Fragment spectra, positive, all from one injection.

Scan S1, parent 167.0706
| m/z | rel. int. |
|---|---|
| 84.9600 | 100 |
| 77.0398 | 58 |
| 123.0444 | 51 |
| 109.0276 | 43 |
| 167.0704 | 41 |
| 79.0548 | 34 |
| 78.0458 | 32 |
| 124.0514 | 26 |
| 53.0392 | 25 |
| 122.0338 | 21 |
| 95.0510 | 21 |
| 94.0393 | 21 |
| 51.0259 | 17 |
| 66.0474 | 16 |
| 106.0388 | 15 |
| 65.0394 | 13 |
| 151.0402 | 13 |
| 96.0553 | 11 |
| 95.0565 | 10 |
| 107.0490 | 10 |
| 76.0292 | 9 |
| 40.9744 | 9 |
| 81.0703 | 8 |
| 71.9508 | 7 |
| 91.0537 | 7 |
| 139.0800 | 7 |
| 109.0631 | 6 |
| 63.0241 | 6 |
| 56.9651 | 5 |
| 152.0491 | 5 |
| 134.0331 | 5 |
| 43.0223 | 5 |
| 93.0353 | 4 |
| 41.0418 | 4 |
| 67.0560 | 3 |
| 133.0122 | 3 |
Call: Mass differences fit C2H4O2 to 107.0490. Likely formula C9H10O3 ([M+H]+, ion C9H11O3+). RT 127 s.
Candidates for C9H10O3 [M+H]+, with the chance of each: 3,5-Dimethoxybenzaldehyde, COc1cc(C=O)cc(OC)c1 24%; 2,3-Dimethoxybenzaldehyde, COc1cccc(C=O)c1OC 9%; something else 67%

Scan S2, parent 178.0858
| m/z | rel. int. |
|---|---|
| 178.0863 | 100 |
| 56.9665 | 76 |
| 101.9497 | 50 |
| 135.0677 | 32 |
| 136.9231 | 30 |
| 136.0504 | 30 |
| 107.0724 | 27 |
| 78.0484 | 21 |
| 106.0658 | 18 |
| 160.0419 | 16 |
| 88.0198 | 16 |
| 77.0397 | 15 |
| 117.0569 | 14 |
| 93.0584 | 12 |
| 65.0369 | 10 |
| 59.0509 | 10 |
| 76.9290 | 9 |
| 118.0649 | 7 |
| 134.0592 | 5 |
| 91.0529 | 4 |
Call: Assigned ions: 134.0592 C8H8NO+, 118.0649 C8H8N+, 106.0658 C7H8N+, 77.0397 C6H5+. Likely formula C10H11NO2 ([M+H]+, ion C10H12NO2+). RT 127 s.

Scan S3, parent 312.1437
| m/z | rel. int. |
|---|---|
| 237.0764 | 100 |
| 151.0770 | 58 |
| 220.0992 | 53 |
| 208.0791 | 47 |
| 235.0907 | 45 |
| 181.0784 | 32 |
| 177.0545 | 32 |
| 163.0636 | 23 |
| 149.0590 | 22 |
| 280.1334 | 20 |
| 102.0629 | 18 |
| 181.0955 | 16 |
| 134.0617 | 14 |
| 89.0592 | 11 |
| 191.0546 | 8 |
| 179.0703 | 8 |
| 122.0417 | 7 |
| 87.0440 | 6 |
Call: Formula candidates: C15H22NO6+ (score 0.57, explains 71%). Under C15H22NO6+: main product ions: 237.0764 C12H13O5+, 151.0770 C9H11O2+. RT 133 s.

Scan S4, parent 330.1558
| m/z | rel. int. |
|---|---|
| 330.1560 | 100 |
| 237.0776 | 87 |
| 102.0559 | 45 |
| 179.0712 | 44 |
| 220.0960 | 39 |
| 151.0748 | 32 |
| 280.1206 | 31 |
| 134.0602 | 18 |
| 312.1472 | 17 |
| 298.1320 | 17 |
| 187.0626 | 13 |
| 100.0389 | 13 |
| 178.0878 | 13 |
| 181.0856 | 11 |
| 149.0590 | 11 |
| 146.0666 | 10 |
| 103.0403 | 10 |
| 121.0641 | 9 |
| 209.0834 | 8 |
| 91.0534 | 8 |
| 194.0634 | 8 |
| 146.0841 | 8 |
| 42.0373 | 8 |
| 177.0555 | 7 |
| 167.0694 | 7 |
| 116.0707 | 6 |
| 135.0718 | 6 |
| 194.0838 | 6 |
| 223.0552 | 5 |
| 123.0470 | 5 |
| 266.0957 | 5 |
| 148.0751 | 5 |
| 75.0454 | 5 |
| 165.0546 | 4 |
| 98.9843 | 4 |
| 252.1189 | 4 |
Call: Mass differences fit H2O to 312.1472, CH4O to 298.1320. Formula candidates: C15H24NO7+ (score 0.68, explains 89%). Under C15H24NO7+: assigned ions: 237.0776 C12H13O5+, 179.0712 C10H11O3+, 102.0559 C4H8NO2+. RT 133 s.

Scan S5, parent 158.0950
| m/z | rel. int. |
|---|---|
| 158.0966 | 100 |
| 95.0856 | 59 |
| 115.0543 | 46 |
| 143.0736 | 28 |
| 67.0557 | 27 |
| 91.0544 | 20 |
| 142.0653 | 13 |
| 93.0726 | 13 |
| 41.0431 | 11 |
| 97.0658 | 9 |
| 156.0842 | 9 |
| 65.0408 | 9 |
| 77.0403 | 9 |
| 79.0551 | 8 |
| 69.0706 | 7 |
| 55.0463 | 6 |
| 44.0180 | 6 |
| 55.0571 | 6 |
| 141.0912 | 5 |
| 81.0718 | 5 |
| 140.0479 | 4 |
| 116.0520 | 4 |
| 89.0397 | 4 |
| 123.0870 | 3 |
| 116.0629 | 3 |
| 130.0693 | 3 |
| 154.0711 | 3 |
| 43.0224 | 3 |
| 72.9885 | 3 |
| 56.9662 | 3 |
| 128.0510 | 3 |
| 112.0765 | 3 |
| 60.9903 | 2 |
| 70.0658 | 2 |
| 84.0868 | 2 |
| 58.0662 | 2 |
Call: Likely formula C11H11N ([M+H]+, ion C11H12N+). RT 134 s.

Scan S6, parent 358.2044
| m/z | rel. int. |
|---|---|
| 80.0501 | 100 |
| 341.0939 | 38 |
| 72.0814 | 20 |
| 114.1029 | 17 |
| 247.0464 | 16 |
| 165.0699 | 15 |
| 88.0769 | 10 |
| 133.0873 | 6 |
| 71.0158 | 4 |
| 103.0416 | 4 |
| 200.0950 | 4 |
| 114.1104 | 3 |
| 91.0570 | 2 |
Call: Small ions: 88.0769 C4H10NO+, 80.0501 C5H6N+, 72.0814 C4H10N+. RT 138 s.

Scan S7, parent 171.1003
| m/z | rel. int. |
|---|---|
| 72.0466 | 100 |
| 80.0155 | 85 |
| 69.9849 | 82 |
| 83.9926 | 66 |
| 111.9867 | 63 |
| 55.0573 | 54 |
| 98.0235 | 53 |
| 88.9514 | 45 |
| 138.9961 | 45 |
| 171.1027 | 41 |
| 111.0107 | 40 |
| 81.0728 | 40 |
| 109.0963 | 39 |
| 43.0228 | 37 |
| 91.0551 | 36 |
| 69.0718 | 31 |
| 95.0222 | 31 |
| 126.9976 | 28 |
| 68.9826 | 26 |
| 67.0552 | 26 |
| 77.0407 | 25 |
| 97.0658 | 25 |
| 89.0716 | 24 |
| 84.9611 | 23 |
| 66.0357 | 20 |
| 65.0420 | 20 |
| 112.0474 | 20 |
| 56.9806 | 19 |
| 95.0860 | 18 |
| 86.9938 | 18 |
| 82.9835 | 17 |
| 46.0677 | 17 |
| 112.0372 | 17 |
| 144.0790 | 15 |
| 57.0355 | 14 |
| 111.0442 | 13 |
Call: Small ions: 95.0860 C7H11+. RT 144 s.

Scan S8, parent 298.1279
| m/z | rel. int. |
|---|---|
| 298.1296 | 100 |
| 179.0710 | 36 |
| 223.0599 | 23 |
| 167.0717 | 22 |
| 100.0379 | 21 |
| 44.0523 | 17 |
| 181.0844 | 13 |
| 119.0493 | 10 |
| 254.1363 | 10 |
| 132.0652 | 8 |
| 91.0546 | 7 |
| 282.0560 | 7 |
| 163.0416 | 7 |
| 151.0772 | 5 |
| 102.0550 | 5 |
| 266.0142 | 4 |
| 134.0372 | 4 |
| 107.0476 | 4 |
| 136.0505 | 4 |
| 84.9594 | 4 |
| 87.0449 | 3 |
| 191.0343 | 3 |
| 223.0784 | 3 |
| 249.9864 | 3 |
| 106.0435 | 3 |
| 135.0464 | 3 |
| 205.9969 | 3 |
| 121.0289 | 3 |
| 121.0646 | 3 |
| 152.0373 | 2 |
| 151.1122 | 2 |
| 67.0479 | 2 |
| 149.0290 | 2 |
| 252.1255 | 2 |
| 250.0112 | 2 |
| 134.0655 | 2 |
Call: Peaks explained: 223.0599 C11H11O5+, 179.0710 C10H11O3+, 167.0717 C9H11O3+, 132.0652 C5H10NO3+, 119.0493 C8H7O+, 91.0546 C7H7+. Ion formula probably C14H20NO6+. RT 145 s.

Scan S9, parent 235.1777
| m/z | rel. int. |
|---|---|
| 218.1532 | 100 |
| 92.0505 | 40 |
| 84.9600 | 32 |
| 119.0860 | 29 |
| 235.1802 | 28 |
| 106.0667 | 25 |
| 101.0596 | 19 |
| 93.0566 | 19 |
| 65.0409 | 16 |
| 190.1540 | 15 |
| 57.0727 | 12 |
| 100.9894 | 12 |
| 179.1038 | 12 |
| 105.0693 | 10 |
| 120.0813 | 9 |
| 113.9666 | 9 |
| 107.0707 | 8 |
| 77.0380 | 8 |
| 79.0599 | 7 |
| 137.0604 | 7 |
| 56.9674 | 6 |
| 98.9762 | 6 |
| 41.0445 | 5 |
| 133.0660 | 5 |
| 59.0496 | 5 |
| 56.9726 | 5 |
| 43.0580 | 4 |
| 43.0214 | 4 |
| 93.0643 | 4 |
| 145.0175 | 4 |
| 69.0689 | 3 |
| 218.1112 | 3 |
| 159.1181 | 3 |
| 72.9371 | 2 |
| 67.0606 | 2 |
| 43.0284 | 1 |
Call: Mass differences fit NH3 to 218.1532. RT 148 s.

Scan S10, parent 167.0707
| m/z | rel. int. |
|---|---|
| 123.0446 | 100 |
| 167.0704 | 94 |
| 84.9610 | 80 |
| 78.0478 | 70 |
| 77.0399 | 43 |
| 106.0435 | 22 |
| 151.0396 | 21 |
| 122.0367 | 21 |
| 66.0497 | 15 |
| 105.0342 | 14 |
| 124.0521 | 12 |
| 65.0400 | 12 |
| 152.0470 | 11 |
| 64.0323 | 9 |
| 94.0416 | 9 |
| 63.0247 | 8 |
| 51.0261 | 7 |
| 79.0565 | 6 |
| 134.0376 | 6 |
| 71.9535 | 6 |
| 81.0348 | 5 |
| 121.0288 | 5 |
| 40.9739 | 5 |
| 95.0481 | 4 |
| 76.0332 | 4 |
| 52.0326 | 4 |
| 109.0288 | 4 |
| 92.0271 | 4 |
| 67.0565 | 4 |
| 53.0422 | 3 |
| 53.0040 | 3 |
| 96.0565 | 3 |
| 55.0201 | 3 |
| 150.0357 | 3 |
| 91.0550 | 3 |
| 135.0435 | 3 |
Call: Fragment formulas: 151.0396 C8H7O3+, 123.0446 C7H7O2+, 105.0342 C7H5O+, 81.0348 C5H5O+, 77.0399 C6H5+, 65.0400 C5H5+. Likely formula C9H10O3 ([M+H]+, ion C9H11O3+). RT 182 s.

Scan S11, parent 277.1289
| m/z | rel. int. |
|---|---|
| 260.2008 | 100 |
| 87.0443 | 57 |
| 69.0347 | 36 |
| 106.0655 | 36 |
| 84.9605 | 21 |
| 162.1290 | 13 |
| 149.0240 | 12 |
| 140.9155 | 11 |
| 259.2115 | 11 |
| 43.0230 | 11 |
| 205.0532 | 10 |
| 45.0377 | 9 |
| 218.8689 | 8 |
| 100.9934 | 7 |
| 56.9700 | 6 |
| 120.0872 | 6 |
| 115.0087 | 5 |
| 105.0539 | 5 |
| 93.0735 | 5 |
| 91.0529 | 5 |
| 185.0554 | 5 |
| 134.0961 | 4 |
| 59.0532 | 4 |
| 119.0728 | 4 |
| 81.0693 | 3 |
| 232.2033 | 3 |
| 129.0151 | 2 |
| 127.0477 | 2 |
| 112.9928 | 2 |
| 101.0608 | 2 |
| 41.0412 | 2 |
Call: Ion formula probably C12H21O7+. This ion alone may not settle the call. RT 189 s.

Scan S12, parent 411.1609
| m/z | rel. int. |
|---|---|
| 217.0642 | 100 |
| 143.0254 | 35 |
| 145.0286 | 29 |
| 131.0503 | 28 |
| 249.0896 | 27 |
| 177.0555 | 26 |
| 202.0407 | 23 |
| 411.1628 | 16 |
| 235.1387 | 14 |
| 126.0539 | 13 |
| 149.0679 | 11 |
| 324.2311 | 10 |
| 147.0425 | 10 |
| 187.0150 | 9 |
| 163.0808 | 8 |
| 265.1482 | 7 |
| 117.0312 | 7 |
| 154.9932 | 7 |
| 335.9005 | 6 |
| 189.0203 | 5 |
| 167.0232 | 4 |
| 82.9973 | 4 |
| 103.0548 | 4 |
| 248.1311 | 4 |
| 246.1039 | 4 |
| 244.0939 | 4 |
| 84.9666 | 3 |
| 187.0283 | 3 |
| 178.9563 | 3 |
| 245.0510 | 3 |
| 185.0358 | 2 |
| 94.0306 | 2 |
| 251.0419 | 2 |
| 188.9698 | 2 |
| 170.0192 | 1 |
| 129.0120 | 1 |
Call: Ion formula probably C18H28NaO9+. This ion alone may not settle the call. RT 210 s.

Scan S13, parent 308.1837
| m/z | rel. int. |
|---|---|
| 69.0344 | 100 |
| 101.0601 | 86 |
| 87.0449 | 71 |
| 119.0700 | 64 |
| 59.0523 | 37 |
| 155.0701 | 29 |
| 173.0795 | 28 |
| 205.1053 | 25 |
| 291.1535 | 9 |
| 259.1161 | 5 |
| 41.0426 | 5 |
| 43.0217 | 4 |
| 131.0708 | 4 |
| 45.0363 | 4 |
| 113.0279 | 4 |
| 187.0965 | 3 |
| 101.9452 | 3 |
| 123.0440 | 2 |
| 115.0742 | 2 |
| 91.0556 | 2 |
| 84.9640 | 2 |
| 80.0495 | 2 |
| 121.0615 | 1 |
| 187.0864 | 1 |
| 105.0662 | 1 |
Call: Small ions: 119.0700 C5H11O3+, 87.0449 C4H7O2+. Formula candidates: C12H26N3O6+ (score 0.36, explains 83%); C17H26NO4+ (score 0.25, explains 63%). RT 222 s.

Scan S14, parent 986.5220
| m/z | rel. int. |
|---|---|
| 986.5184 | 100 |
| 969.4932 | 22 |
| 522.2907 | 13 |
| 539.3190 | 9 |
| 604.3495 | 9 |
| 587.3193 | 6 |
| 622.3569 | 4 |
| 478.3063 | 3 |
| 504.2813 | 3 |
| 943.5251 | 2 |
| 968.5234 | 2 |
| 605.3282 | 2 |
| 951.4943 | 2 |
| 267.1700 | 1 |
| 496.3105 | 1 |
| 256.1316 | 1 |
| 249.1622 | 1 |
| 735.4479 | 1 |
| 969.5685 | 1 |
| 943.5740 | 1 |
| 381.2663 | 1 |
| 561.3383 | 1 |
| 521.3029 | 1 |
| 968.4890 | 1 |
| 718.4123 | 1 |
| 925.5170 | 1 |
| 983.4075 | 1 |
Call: Mass differences fit NH3 to 969.4932, HNCO to 943.5251. RT 235 s.

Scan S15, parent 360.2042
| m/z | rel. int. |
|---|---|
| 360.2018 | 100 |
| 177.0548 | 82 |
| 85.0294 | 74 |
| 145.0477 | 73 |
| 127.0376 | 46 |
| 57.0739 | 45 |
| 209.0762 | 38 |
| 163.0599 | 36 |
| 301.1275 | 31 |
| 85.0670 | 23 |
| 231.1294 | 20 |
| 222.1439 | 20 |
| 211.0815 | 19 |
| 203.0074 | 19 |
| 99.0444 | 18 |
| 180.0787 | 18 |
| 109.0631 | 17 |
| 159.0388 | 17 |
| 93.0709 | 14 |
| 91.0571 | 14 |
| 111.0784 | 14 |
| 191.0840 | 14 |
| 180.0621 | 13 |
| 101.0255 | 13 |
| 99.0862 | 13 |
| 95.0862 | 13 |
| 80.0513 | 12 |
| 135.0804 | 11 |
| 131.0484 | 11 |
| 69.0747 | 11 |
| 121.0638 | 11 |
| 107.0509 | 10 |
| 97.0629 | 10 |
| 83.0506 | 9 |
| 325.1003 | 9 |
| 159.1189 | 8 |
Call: Small ions: 95.0862 C7H11+, 93.0709 C7H9+, 85.0294 C4H5O2+, 83.0506 C5H7O+, 80.0513 C5H6N+. RT 247 s.

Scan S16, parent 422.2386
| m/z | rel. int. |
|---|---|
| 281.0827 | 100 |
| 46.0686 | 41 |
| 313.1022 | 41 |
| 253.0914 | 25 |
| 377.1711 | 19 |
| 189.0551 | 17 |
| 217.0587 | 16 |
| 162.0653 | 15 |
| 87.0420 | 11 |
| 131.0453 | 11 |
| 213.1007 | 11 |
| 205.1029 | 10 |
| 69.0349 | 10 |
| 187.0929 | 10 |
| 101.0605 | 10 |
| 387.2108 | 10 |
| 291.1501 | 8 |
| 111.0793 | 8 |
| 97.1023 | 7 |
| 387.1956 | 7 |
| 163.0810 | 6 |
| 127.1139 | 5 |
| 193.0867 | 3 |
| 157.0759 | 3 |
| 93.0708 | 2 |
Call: Small ions: 97.1023 C7H13+, 69.0349 C4H5O+. RT 253 s.

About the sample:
Source given for the study: unidentified soil organisms
MS platform: TripleTOF 5600
Method: positive mode, TripleTOF 5600
Material: soil
Dataset: Nitrogen deposition soil samples
Tags: untargeted soil metabolomics
